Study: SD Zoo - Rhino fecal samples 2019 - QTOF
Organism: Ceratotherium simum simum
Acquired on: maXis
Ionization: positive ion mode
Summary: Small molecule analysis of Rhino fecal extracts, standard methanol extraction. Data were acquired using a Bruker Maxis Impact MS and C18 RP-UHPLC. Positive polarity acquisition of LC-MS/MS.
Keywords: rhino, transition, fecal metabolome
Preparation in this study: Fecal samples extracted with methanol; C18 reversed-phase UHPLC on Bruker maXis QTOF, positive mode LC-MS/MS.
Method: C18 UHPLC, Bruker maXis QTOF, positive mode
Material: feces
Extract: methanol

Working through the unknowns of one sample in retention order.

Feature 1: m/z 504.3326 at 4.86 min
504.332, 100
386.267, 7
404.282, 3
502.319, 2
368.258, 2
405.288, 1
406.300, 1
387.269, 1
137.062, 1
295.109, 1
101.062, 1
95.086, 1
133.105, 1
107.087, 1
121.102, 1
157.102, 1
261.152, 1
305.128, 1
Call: Ion formula probably C27H47NNaO6+. A better scan would help confirm this. (p = 0.72).
Peak formulas, by exact mass: 95.086: C7H11+; 107.087: C8H11+; 121.102: C9H13+; 157.102: C12H13+; 386.267: C22H37NNaO3+; 404.282: C24H38NO4+; 504.332: C27H47NNaO6+ (precursor)

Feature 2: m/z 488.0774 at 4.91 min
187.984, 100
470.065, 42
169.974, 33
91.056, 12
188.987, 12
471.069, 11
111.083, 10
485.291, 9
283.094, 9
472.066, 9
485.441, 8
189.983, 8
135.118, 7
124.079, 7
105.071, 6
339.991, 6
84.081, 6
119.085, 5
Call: Ion formula probably C22H22N3O4S3+. (p = 0.57).
Peak formulas, by exact mass: 84.081: C5H10N+; 105.071: C8H9+; 119.085: C9H11+; 135.118: C10H15+; 169.974: C6H4NOS2+; 187.984: C6H6NO2S2+; 470.065: C22H20N3O3S3+ (loss of H2O)

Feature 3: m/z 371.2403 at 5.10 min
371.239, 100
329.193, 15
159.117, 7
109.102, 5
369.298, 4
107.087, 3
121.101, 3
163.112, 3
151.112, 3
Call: The ion is C18H36NaO6+. A better scan would help confirm this. (p = 0.91).
Peak formulas, by exact mass: 109.102: C8H13+; 121.101: C9H13+; 151.112: C10H15O+; 159.117: C12H15+; 163.112: C11H15O+; 329.193: C15H30NaO6+ (loss of C3H6); 371.239: C18H36NaO6+ (precursor)

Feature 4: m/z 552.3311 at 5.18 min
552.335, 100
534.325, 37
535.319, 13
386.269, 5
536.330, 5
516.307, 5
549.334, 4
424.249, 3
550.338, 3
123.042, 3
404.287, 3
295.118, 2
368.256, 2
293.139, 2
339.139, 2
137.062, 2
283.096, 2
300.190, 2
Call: Ion formula probably C33H46NO6+. (p = 0.82).
Peak formulas, by exact mass: 283.096: C17H15O4+; 293.139: C16H21O5+; 295.118: C15H19O6+; 386.269: C24H36NO3+; 424.249: C26H34NO4+; 534.325: C33H44NO5+ (loss of H2O); 552.335: C33H46NO6+ (precursor)

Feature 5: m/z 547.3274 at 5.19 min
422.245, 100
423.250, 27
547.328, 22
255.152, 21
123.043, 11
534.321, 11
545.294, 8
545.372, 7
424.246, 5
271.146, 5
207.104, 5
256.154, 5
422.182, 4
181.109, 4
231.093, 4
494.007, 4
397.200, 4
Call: C32H43N4O4+; most likely C32H42N4O4 as [M+H]+. No structure assigned. Class: Tetrapyrroles and derivatives. (p = 0.77).
Peak formulas, by exact mass: 271.146: C16H19N2O2+; 422.245: C25H32N3O3+; 424.246: C26H34NO4+; 547.328: C32H43N4O4+ (precursor)

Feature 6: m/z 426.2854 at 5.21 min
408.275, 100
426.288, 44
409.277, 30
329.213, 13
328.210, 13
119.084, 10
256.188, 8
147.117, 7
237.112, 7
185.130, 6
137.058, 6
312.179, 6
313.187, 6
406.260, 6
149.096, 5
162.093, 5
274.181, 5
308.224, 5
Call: C23H40NO6+; most likely C23H39NO6 as [M+H]+. No structure assigned. (p = 0.84).
Candidates for C23H39NO6 [M+H]+, with the chance of each: Prostaglandin E2 serinol amide, CCCCCC(O)C=CC1C(O)CC(=O)C1CC=CCCCC(=O)NC(CO)CO: 0.21; none of these: 0.79
Peak formulas, by exact mass: 147.117: C11H15+; 149.096: C10H13O+; 237.112: C13H17O4+; 308.224: C18H30NO3+; 312.179: C16H26NO5+; 328.210: C17H30NO5+ (loss of C6H10O); 329.213: C21H29O3+ (loss of C2H11NO3); 408.275: C23H38NO5+ (loss of H2O); 426.288: C23H40NO6+ (precursor)

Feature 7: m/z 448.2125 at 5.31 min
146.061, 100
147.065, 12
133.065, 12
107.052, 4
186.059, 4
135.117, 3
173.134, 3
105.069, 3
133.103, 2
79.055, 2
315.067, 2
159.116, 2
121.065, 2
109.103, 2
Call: Ion formula probably C27H30NO5+. A better scan would help confirm this. (p = 0.80).
Peak formulas, by exact mass: 133.065: C9H9O+; 146.061: C9H8NO+

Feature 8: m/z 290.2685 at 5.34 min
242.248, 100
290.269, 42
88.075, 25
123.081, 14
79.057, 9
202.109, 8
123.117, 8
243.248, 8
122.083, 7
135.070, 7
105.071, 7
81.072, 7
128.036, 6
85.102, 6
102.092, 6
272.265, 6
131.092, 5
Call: C16H36NO3+; most likely C16H35NO3 as [M+H]+. No structure assigned. Class: Organonitrogen compounds. (p = 0.77).
Candidates for C16H35NO3 [M+H]+, with the chance of each: N,N-bis(2-hydroxyethyl)dodecan-1-amine oxide, CCCCCCCCCCCC[N+]([O-])(CCO)CCO: 0.46; none of these: 0.54
Peak formulas, by exact mass: 85.102: C6H13+; 88.075: C4H10NO+; 102.092: C5H12NO+; 105.071: C8H9+; 122.083: C4H12NO3+; 123.081: C8H11O+; 123.117: C9H15+; 242.248: C15H32NO+ (loss of CH4O2); 290.269: C16H36NO3+ (precursor)

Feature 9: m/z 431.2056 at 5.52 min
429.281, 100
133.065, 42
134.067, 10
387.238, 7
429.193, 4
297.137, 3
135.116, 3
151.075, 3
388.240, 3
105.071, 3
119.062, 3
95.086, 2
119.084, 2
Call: Ion formula probably C24H31O7+. A better scan would help confirm this. Much of the strong signal is not assigned to this ion.

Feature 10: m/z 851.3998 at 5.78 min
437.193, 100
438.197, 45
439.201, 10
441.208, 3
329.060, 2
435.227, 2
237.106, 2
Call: Ion formula probably C48H60NaO12+. (p = 0.79)

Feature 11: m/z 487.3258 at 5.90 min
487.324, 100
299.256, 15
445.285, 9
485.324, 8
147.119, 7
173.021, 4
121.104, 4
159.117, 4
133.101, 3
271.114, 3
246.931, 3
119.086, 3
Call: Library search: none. No confident formula. Small ions: 159.117 C12H15+, 119.086 C9H11+.

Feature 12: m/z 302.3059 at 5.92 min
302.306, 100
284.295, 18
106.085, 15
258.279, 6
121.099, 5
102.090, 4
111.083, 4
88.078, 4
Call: The ion is C18H40NO2+. A better scan would help confirm this.

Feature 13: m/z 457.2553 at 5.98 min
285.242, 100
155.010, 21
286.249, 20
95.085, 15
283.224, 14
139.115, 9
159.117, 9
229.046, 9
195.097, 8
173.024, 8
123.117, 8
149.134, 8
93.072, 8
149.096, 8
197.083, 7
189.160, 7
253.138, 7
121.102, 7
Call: Tentatively the lipid LPG 14:0 (C20H41O9P, [M+H]+). (p = 0.52).
Peak formulas, by exact mass: 95.085: C7H11+; 121.102: C9H13+; 123.117: C9H15+; 149.096: C10H13O+; 155.010: C3H8O5P+; 159.117: C12H15+; 229.046: C6H14O7P+; 285.242: C17H33O3+

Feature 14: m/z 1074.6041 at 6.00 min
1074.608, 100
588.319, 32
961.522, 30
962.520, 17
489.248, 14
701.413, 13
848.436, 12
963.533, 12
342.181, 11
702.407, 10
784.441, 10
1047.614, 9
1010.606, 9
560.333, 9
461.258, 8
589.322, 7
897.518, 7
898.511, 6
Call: C56H84N9O10S+; most likely C56H83N9O10S as [M+H]+. No structure assigned. Class: Carboxylic acids and derivatives. (p = 0.95).
Candidates for C56H83N9O10S [M+H]+, with the chance of each: CCC(C)C1N=C(O)C(CC(C)C)N=C(O)C(CC[S+](C)[O-])N=C(O)C(C(C)CC)N=C(O)C(C(C)C)N=C(O)C(Cc2ccccc2)N=C(O)C(Cc2ccccc2)N=C(O)C2CCCN2C(=O)C2CCCN2C1=O: 0.49; Cyclolinopeptide C, CCC(C)C1NC(=O)C(CC[S+](C)[O-])NC(=O)C(C(C)CC)NC(=O)C(C(C)C)NC(=O)C(Cc2ccccc2)NC(=O)C(Cc2ccccc2)NC(=O)C2CCCN2C(=O)C2CCCN2C(=O)C(C(C)CC)NC1=O: 0.18; none of these: 0.33

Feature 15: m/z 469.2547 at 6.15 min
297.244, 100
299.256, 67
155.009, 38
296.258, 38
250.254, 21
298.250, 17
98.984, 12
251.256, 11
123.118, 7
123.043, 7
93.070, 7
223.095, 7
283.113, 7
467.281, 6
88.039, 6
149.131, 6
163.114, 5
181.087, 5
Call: C21H42O9P+; most likely C21H41O9P as [M+H]+. No structure assigned.
